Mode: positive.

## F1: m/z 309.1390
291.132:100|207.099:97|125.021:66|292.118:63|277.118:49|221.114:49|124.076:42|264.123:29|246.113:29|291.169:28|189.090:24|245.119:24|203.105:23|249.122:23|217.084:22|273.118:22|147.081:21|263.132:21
Neutral losses: 2 H2O to 273.118. By mass alone: 124.076 C7H10NO+. RT = 2.9 min

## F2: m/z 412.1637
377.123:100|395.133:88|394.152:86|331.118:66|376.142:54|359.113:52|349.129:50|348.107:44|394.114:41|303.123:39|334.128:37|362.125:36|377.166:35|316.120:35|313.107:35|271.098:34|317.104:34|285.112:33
Neutral losses: H2O to 394.152, 2 H2O to 376.142. RT = 2.9 min

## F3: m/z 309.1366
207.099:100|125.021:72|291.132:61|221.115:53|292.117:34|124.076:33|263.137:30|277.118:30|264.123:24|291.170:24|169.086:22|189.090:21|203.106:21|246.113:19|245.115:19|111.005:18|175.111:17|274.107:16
By mass alone: 124.076 C7H10NO+. RT = 2.9 min

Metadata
Source given for the study: environmental samples
Acquired on: Q Exactive
Study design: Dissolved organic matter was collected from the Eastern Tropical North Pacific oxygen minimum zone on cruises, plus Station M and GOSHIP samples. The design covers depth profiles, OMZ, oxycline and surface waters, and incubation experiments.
Run details: method: C18 reverse phase, Q Exactive, positive ESI; material: dissolved organic matter from seawater (PPL extract); extract: solid phase extraction (PPL), methanol
Project: Lab ETNP 2017 and 2018
Tags: DOM, marine metabolomes
